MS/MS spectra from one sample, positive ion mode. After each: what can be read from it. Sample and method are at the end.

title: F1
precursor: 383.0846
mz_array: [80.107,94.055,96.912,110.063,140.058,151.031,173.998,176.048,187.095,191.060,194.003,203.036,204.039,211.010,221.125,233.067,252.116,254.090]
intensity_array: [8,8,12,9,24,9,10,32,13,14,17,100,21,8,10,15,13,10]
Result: Candidate ion formulas, none certain: C12H20N2O10P+ 0.14. Elutes at 15 s.

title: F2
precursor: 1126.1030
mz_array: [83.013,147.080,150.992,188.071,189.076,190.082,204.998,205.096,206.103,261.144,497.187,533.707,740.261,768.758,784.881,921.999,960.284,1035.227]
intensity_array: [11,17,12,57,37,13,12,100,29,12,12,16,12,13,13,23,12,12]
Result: By mass alone: 83.013 C4H3O2+. Elutes at 141 s.

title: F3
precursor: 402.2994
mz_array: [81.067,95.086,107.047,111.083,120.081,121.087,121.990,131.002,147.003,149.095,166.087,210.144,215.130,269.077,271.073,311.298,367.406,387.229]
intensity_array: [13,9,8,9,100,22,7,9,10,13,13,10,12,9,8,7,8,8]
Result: Tentatively the lipid FA 16:1 amide of phenylalanine (C25H39NO3, [M+H]+). Elutes at 499 s.
Peak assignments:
- 166.087 C9H12NO2+
- 149.095 C10H13O+
- 120.081 C8H10N+
- 95.086 C7H11+

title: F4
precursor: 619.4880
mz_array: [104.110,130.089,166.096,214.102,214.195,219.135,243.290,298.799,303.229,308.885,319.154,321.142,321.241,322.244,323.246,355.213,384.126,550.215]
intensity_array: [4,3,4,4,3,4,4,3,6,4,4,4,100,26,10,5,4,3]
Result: Tentative composition C36H68NaO6+. A better scan would help confirm this. Elutes at 431 s.

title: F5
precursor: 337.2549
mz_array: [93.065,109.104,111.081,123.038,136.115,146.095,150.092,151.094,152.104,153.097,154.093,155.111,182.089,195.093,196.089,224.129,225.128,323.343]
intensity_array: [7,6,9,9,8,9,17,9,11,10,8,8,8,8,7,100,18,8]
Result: By mass alone: 111.081 C7H11O+. Elutes at 506 s.

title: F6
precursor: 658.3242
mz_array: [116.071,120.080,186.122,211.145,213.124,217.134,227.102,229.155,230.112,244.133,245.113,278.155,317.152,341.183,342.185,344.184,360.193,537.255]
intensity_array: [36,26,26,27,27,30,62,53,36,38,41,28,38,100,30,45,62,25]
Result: By mass alone: 120.080 C8H10N+, 116.071 C5H10NO2+. Commonly read as 120.080 (phenylalanine immonium), though other structures fit. Elutes at 253 s.

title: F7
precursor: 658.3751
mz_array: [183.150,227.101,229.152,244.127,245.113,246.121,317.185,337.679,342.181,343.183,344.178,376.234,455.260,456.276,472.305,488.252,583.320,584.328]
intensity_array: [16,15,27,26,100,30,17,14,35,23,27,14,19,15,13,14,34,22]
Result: No annotation. Elutes at 283 s.

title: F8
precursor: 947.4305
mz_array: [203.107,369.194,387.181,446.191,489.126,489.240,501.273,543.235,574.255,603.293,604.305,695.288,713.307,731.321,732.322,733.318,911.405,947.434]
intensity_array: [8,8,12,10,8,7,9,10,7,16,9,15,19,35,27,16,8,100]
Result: Losses from the precursor: 2 H2O to 911.405. Elutes at 163 s.

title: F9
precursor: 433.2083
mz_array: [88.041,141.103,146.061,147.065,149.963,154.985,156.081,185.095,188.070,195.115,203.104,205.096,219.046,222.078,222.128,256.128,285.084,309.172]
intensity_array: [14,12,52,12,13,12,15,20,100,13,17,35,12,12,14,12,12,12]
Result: C21H29N4O6+; most likely C21H28N4O6 as [M+H]+. No structure assigned. A better scan would help confirm this. Elutes at 136 s.
Structure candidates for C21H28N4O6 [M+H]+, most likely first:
- CC(C)C(NC(=O)C(N)CCC(=O)NC(Cc1c[nH]c2ccccc12)C(=O)O)C(=O)O (in silico): 0.04
- CC(C)C(NC(=O)C(N)CCC(=O)O)C(=O)NC(Cc1c[nH]c2ccccc12)C(=O)O: 0.04
- CC(C)(C)OC(=O)NC(CCC(=O)NC(Cc1c[nH]c2ccccc12)C(=O)O)C(N)=O: 0.03
- none of these: 0.89
Peak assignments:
- 256.128 C11H18N3O4+
- 222.128 C16H16N+
- 205.096 C11H13N2O2+
- 203.104 C8H15N2O4+
- 195.115 C15H15+
- 188.070 C11H10NO2+
- 185.095 C13H13O+
- 156.081 C11H10N+
- 141.103 C7H13N2O+

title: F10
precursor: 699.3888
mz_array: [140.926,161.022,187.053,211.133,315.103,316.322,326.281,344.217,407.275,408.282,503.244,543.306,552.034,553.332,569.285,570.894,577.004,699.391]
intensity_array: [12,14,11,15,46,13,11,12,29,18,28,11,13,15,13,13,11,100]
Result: C34H60NaO13+; most likely C34H60O13 as [M+Na]+. No structure assigned. Likely class: Fatty Acyls. A better scan would help confirm this. Elutes at 438 s.
Structure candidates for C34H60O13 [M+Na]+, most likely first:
- CCCCCCCC=CC(CC(=O)O)OC(=O)CC(CCCCCCC)OC1OC(C)C(O)C(O)C1OC1OC(C)C(O)C(O)C1O (in silico): 0.11
- none of these: 0.89
Peak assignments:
- 699.391 C34H60NaO13+ precursor
- 553.332 C28H50NaO9+
- 211.133 C12H19O3+

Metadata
Source given for the study: Homo sapiens
Acquired on: maXis
Preparation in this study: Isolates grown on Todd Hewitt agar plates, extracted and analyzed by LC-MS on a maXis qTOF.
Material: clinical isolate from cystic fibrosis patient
Medium: Todd Hewitt agar
Study: CF Strains Todd Hewitt Agar
